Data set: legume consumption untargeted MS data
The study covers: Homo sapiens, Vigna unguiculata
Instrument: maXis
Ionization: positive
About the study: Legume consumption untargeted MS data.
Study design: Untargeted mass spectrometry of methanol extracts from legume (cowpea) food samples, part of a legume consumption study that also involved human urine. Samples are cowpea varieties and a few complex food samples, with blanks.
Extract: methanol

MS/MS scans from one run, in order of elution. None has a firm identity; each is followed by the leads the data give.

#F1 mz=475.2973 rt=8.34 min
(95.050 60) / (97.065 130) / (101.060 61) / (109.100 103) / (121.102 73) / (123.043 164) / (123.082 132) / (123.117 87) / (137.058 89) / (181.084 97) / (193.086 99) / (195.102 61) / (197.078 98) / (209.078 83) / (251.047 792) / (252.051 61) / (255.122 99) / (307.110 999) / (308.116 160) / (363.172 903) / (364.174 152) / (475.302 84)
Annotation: Best ion formula, uncertain: C28H44O4P+. A better scan would help confirm this.

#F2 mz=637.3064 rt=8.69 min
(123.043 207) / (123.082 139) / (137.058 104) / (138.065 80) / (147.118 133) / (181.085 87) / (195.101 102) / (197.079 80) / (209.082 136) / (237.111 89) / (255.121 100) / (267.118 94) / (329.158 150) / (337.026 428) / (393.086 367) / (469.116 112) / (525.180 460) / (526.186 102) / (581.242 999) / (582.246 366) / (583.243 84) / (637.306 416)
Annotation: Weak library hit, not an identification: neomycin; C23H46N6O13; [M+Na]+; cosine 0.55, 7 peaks. Fragments with one fitting formula: 147.118 C11H15+.

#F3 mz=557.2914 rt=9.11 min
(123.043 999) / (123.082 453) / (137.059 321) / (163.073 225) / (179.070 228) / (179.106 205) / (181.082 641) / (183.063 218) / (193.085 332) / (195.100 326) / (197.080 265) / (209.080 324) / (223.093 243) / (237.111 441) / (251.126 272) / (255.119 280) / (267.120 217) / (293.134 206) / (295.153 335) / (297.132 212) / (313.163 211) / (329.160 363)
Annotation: Unassigned.

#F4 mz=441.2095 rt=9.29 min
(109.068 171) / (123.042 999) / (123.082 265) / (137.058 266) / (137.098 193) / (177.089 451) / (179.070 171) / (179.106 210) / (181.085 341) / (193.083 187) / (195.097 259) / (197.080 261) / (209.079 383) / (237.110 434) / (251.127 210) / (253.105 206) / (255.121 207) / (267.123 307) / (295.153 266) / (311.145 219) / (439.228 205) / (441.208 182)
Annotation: Precursor loses C6H10O4 to 295.153.

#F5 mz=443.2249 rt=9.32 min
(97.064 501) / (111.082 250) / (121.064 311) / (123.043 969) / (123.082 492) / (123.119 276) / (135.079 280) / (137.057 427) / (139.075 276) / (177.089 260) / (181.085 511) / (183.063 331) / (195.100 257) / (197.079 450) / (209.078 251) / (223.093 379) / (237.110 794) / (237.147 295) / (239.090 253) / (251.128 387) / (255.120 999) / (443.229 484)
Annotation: Ion C20H36NaO9+, likely [M+Na]+ of C20H36O9; structure open. Estimated probability 0.71.
Peak assignments: 97.064: C6H9O+; 135.079: C7H12NaO+; 139.075: C8H11O2+; 177.089: C9H14NaO2+; 181.085: C8H14NaO3+; 183.063: C7H12NaO4+; 237.147: C12H22NaO3+; 239.090: C10H16NaO5+; 251.128: C12H20NaO4+; 443.229: C20H36NaO9+ (precursor)

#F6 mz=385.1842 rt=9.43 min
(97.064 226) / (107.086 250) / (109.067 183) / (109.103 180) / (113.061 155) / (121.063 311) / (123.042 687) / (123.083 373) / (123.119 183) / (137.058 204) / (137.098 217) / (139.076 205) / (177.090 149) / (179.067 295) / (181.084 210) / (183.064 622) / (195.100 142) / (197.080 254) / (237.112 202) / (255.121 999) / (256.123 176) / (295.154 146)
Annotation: Fragments with one fitting formula: 113.061 C6H9O2+, 107.086 C8H11+.

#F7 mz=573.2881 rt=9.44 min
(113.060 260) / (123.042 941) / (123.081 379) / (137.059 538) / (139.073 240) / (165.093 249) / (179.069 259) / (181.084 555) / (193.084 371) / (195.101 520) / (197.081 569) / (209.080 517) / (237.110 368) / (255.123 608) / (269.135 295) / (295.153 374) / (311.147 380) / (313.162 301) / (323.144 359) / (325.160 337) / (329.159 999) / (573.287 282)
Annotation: Fragments with one fitting formula: 113.060 C6H9O2+.

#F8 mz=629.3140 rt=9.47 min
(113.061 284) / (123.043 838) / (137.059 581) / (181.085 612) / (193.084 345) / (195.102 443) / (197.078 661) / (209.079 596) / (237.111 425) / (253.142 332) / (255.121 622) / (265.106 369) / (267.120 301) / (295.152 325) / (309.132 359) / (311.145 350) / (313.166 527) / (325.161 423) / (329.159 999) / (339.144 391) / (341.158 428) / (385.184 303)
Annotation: Fragments with one fitting formula: 113.061 C6H9O2+.

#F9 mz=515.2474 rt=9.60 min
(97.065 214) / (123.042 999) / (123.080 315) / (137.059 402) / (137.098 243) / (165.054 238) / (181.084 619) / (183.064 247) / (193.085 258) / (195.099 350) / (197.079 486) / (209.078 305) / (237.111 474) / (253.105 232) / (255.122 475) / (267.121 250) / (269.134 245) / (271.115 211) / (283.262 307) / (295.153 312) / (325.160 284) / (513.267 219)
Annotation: Best ion formula, uncertain: C21H35N6O9+. This spectrum alone may not be enough to confirm it. Estimated probability 0.79.
Peak assignments: 97.065: C6H9O+; 137.098: C9H13O+; 193.085: C7H9N6O+; 283.262: C14H31N6+

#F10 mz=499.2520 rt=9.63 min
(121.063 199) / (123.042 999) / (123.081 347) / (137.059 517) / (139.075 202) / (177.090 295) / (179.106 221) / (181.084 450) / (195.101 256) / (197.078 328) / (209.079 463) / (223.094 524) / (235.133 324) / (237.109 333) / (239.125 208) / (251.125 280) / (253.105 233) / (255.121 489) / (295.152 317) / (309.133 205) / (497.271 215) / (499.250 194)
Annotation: No annotation.

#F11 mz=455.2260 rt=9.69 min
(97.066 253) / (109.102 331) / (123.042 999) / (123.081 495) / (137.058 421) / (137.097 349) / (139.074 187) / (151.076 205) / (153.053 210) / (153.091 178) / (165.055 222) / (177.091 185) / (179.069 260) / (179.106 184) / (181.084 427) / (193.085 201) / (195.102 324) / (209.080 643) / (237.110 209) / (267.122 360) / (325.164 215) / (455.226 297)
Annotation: Fragments with one fitting formula: 109.102 C8H13+, 97.066 C6H9O+.

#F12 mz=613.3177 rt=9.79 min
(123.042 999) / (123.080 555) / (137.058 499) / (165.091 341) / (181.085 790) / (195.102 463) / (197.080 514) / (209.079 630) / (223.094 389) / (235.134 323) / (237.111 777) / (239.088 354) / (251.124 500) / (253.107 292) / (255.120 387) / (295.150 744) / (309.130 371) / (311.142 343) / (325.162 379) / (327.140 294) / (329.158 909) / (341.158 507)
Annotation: No annotation.

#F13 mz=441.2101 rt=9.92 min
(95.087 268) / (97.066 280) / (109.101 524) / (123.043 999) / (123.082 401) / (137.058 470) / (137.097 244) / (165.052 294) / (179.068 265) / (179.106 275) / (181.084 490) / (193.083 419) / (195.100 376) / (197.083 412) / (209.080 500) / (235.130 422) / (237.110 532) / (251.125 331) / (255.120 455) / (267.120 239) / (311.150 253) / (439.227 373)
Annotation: Fragments with one fitting formula: 137.097 C9H13O+, 109.101 C8H13+, 97.066 C6H9O+, 95.087 C7H11+.

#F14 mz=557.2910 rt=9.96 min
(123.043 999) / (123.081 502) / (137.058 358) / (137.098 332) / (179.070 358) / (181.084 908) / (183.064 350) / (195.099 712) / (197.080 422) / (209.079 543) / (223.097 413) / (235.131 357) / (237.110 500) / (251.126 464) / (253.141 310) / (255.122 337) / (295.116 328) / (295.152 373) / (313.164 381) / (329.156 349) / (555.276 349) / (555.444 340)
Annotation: Unassigned.

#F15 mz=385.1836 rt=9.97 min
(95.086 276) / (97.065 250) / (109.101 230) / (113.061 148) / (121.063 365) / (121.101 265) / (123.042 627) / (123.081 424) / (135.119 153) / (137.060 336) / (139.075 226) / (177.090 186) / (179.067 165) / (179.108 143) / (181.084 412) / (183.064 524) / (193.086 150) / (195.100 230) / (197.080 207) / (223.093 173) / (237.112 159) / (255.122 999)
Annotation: Fragments with one fitting formula: 109.101 C8H13+, 95.086 C7H11+.
